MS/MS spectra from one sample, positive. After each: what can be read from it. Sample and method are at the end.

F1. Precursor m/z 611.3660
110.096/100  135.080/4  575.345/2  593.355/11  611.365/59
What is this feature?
Precursor loses H2O to 593.355. Low-mass fragments fit 110.096 C7H12N+. Tentative formulas, best first: C35H51N2O7+ (100% of fragment height). RT = 5.9 min

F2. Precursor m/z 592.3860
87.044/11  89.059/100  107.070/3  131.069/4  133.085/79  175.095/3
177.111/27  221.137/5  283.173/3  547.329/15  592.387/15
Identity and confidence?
Likely formula C26H54O13 ([M+NH4]+, ion C26H58NO13+). RT = 4.3 min.
Candidates for C26H54O13 [M+NH4]+, with the chance of each: 43% CCOCCOCCOCCOCCOCCOCCOCCOCCOCCOCCOCCOCCO; 5% OCCOCCOCCOCCOCCOCCCCOCCOCCOCCOCCOCCOCCO; 52% not listed
Assigned peaks: 592.387 precursor; 547.329 C24H51O13+ (C2H7N lost); 221.137 C10H21O5+; 177.111 C8H17O4+; 133.085 C6H13O3+; 131.069 C6H11O3+; 89.059 C4H9O2+; 87.044 C4H7O2+

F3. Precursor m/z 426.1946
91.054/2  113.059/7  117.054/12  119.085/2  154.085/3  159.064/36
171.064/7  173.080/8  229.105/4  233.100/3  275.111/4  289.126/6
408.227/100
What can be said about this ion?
The ion is C17H32NO11+. A better scan would help confirm this. Some main peaks are unassigned, so the spectrum may be mixed. RT = 5.7 min

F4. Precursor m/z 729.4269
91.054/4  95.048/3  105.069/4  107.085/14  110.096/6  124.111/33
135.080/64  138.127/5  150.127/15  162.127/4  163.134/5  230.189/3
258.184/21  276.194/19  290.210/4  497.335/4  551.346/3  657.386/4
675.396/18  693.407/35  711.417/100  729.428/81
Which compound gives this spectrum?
Likely formula C40H60N2O10 ([M+H]+, ion C40H61N2O10+). RT = 5.3 min.
Assigned peaks: 729.428 precursor; 711.417 C40H59N2O9+ (H2O lost); 693.407 C40H57N2O8+ (2 H2O lost); 675.396 C40H55N2O7+ (3 H2O lost); 290.210 C18H28NO2+; 276.194 C17H26NO2+; 258.184 C17H24NO+; 150.127 C10H16N+; 138.127 C9H16N+; 135.080 C9H11O+; 124.111 C8H14N+; 110.096 C7H12N+; 107.085 C8H11+; 91.054 C7H7+

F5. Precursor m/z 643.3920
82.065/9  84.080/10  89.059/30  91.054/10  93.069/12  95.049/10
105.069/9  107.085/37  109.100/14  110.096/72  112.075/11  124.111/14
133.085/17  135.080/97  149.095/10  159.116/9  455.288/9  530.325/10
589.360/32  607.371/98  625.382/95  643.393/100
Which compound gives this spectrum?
Likely formula C36H54N2O8 ([M+H]+, ion C36H55N2O8+). RT = 5.7 min.
Assigned peaks: 643.393 precursor; 625.382 C36H53N2O7+ (H2O lost); 607.371 C36H51N2O6+ (2 H2O lost); 589.360 C36H49N2O5+ (3 H2O lost); 455.288 C27H39N2O4+; 159.116 C12H15+; 149.095 C10H13O+; 135.080 C9H11O+; 124.111 C8H14N+; 112.075 C6H10NO+; 110.096 C7H12N+; 109.100 C8H13+; 107.085 C8H11+; 105.069 C8H9+; 95.049 C6H7O+; 93.069 C7H9+; 91.054 C7H7+; 84.080 C5H10N+; 82.065 C5H8N+

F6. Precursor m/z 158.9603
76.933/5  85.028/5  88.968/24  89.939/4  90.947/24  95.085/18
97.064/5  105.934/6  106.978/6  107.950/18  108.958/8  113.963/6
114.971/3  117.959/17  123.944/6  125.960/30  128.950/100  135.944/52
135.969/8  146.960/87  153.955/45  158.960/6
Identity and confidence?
Reads as inorganic or metal-containing ion. RT = 4.0 min

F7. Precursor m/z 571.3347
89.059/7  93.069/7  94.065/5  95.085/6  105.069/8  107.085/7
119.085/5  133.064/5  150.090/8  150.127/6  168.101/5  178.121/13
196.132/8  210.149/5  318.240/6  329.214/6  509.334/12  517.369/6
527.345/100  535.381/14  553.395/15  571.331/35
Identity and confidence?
Likely formula C32H46N2O7 ([M+H]+, ion C32H47N2O7+). RT = 5.9 min.
Assigned peaks: 571.331 precursor; 527.345 C31H47N2O5+ (CO2 lost); 509.334 C31H45N2O4+ (CH2O3 lost); 318.240 C20H32NO2+; 196.132 C11H18NO2+; 178.121 C11H16NO+; 168.101 C9H14NO2+; 150.127 C10H16N+; 150.090 C9H12NO+; 133.064 C9H9O+; 119.085 C9H11+; 107.085 C8H11+; 105.069 C8H9+; 95.085 C7H11+; 94.065 C6H8N+; 93.069 C7H9+

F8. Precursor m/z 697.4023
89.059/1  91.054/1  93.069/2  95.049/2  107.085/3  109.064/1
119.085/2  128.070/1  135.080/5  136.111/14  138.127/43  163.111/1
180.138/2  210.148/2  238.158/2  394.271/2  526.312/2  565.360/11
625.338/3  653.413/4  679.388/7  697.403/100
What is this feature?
Precursor loses C5H8O4 to 565.360. Low-mass fragments fit 138.127 C9H16N+, 136.111 C9H14N+, 135.080 C9H11O+, 107.085 C8H11+, 95.049 C6H7O+. Tentative formulas, best first: C39H57N2O9+ (86% of fragment height). RT = 6.0 min

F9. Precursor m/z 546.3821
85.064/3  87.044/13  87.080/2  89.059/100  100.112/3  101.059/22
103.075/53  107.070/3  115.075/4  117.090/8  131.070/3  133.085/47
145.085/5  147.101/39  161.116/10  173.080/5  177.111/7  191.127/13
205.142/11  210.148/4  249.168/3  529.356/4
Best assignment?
Tentative composition C25H56NO11+. RT = 5.9 min.
Candidates for C25H52O11 [M+NH4]+, with the chance of each: 24% CCCCOCCOCCOCCOCCOCCOCCOCCOCCOCCOCCOC; 76% not listed
Assigned peaks: 529.356 C25H53O11+ (NH3 lost); 210.148 C12H20NO2+; 205.142 C10H21O4+; 191.127 C9H19O4+; 177.111 C8H17O4+; 173.080 C8H13O4+; 161.116 C8H17O3+; 147.101 C7H15O3+; 145.085 C7H13O3+; 133.085 C6H13O3+; 117.090 C6H13O2+; 103.075 C5H11O2+; 101.059 C5H9O2+; 89.059 C4H9O2+; 87.044 C4H7O2+

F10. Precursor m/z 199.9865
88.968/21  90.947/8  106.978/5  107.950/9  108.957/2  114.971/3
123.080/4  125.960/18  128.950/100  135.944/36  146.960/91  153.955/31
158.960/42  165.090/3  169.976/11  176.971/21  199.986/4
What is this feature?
Reads as inorganic or metal-containing ion. RT = 4.2 min

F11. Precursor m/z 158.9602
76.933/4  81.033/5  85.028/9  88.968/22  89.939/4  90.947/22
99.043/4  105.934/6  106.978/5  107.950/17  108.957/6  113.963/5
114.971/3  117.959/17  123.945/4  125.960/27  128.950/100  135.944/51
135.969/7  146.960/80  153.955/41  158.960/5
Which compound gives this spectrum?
Reads as inorganic or metal-containing ion. RT = 4.1 min

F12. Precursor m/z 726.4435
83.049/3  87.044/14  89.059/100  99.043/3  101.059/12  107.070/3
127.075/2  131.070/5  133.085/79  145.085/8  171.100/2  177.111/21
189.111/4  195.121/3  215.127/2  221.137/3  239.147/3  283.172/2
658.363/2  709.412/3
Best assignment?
Likely formula C31H64O17 ([M+NH4]+, ion C31H68NO17+). Class: Glycerolipids. RT = 4.6 min.
Candidates for C31H64O17 [M+NH4]+, with the chance of each: 7% OCCOCCOCCOCCOCCOCCOCCOCC(O)COCCOCCOCCOCCOCCOCCOCCO (in silico); 3% OCCOCCOCCOCCOCCOCCOCCOCCOCC(O)COCCOCCOCCOCCOCCOCCO (in silico); 90% not listed
Assigned peaks: 177.111 C8H17O4+; 145.085 C7H13O3+; 133.085 C6H13O3+; 131.070 C6H11O3+; 101.059 C5H9O2+; 89.059 C4H9O2+; 87.044 C4H7O2+

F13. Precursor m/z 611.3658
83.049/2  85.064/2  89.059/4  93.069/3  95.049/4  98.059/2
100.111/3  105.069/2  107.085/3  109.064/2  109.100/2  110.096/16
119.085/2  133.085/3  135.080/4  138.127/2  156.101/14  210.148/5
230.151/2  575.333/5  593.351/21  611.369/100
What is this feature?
Low-mass fragments fit 156.101 C8H14NO2+, 138.127 C9H16N+, 135.080 C9H11O+, 133.085 C6H13O3+, 119.085 C9H11+, 110.096 C7H12N+, 109.100 C8H13+, 109.064 C7H9O+, 107.085 C8H11+, 105.069 C8H9+, 100.111 C6H14N+, 98.059 C5H8NO+, 95.049 C6H7O+, 93.069 C7H9+, 89.059 C4H9O2+, 85.064 C5H9O+, 83.049 C5H7O+. Possible markers: 89.059 (polyethylene glycol unit). RT = 6.0 min

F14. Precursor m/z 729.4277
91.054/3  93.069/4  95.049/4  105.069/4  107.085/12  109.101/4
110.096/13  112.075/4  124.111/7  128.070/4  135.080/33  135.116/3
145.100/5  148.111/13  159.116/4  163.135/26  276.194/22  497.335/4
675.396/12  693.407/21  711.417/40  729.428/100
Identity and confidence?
Likely formula C40H60N2O10 ([M+H]+, ion C40H61N2O10+). RT = 5.6 min.
Assigned peaks: 729.428 precursor; 711.417 C40H59N2O9+ (H2O lost); 693.407 C40H57N2O8+ (2 H2O lost); 675.396 C40H55N2O7+ (3 H2O lost); 497.335 C30H45N2O4+; 276.194 C17H26NO2+; 163.135 C11H17N+•; 159.116 C12H15+; 148.111 C10H14N+; 145.100 C11H13+; 135.116 C10H15+; 135.080 C9H11O+; 128.070 C6H10NO2+; 124.111 C8H14N+; 112.075 C6H10NO+; 110.096 C7H12N+; 109.101 C8H13+; 107.085 C8H11+; 105.069 C8H9+; 95.049 C6H7O+; 93.069 C7H9+; 91.054 C7H7+

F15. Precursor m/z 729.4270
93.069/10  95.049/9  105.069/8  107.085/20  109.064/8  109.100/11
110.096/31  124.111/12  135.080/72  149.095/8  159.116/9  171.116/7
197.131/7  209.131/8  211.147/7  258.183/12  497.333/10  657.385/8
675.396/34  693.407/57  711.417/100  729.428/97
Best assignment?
Likely formula C40H60N2O10 ([M+H]+, ion C40H61N2O10+). RT = 5.2 min.
Assigned peaks: 729.428 precursor; 711.417 C40H59N2O9+ (H2O lost); 693.407 C40H57N2O8+ (2 H2O lost); 675.396 C40H55N2O7+ (3 H2O lost); 657.385 C40H53N2O6+ (H8O4 lost); 497.333 C30H45N2O4+; 258.183 C17H24NO+; 211.147 C16H19+; 209.131 C16H17+; 197.131 C15H17+; 171.116 C13H15+; 159.116 C12H15+; 149.095 C10H13O+; 135.080 C9H11O+; 124.111 C8H14N+; 110.096 C7H12N+; 109.100 C8H13+; 109.064 C7H9O+; 107.085 C8H11+; 105.069 C8H9+; 95.049 C6H7O+; 93.069 C7H9+

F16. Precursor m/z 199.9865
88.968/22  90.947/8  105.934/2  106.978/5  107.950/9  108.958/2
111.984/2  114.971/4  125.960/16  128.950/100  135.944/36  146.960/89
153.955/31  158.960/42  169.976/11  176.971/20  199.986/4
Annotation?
Reads as inorganic or metal-containing ion. RT = 4.1 min

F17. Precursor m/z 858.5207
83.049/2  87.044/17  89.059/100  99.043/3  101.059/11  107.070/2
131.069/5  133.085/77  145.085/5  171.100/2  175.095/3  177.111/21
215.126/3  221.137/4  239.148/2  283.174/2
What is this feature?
Tentative composition C37H80NO20+. RT = 4.9 min.
Assigned peaks: 177.111 C8H17O4+; 145.085 C7H13O3+; 133.085 C6H13O3+; 131.069 C6H11O3+; 101.059 C5H9O2+; 89.059 C4H9O2+; 87.044 C4H7O2+

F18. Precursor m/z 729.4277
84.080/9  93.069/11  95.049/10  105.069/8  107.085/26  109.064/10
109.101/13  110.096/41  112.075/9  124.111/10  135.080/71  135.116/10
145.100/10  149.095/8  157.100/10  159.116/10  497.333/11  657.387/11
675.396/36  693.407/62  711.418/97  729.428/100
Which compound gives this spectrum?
Likely formula C40H60N2O10 ([M+H]+, ion C40H61N2O10+). RT = 5.5 min.
Assigned peaks: 729.428 precursor; 711.418 C40H59N2O9+ (H2O lost); 693.407 C40H57N2O8+ (2 H2O lost); 675.396 C40H55N2O7+ (3 H2O lost); 657.387 C40H53N2O6+ (H8O4 lost); 497.333 C30H45N2O4+; 159.116 C12H15+; 157.100 C12H13+; 149.095 C10H13O+; 145.100 C11H13+; 135.116 C10H15+; 135.080 C9H11O+; 124.111 C8H14N+; 112.075 C6H10NO+; 110.096 C7H12N+; 109.101 C8H13+; 109.064 C7H9O+; 107.085 C8H11+; 105.069 C8H9+; 95.049 C6H7O+; 93.069 C7H9+; 84.080 C5H10N+

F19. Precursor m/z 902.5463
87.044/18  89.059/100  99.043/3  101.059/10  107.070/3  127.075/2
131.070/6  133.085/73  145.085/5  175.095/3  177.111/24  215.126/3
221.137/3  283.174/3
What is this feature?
Tentative composition C39H84NO21+. RT = 5.0 min.
Assigned peaks: 177.111 C8H17O4+; 145.085 C7H13O3+; 133.085 C6H13O3+; 131.070 C6H11O3+; 101.059 C5H9O2+; 89.059 C4H9O2+; 87.044 C4H7O2+

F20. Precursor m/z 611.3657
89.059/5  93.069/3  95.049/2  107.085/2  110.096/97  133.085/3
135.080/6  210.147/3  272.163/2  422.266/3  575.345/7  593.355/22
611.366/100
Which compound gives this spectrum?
Precursor loses H2O to 593.355. Tentative formulas, best first: C35H51N2O7+ (94% of fragment height). The first would be C35H50N2O7 as [M+H]+. If C35H51N2O7+: peaks explained: 593.355 C35H49N2O6+, 575.345 C35H47N2O5+, 135.080 C9H11O+, 110.096 C7H12N+. RT = 5.7 min

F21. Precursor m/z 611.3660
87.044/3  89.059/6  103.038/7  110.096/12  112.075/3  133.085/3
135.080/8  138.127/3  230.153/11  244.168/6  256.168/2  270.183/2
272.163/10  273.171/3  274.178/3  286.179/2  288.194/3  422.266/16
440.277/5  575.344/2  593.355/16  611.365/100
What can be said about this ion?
Precursor loses H2O to 593.355, 2 H2O to 575.344. Low-mass fragments fit 138.127 C9H16N+, 135.080 C9H11O+, 133.085 C6H13O3+, 112.075 C6H10NO+, 110.096 C7H12N+, 103.038 C4H7O3+, 89.059 C4H9O2+, 87.044 C4H7O2+. Possible markers: 133.085 (polyethylene glycol unit), 89.059 (polyethylene glycol unit). Tentative formulas, best first: C35H51N2O7+ (100% of fragment height). RT = 5.6 min

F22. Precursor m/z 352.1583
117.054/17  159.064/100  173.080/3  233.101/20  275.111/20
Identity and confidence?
[M+NH4]+ of C14H22O9; a weak lead is [2-acetyloxy-3-(2,3-diacetyloxypropoxy)propyl] acetate, CC(=O)OCC(COCC(COC(C)=O)OC(C)=O)OC(C)=O or something close to it. RT = 5.9 min.
Candidates for C14H22O9 [M+NH4]+, with the chance of each: 45% [2-acetyloxy-3-(2,3-diacetyloxypropoxy)propyl] acetate, CC(=O)OCC(COCC(COC(C)=O)OC(C)=O)OC(C)=O; 13% CC(=O)OCC(COC(C)=O)OC(COC(C)=O)COC(C)=O; 9% CC(=O)OCC(COC(C)=O)OCC(COC(C)=O)OC(C)=O; 33% not listed
Assigned peaks: 275.111 C12H19O7+ (C2H7NO2 lost); 233.101 C10H17O6+; 159.064 C7H11O4+; 117.054 C5H9O3+

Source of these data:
Source given for the study: environmental samples
MS platform: Q Exactive
Preparation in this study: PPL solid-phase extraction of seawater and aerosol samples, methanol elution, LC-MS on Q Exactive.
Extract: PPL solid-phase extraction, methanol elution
Time: bloom 2B
Study: IIN - MART2018 Sea Spray Aerosol
MassIVE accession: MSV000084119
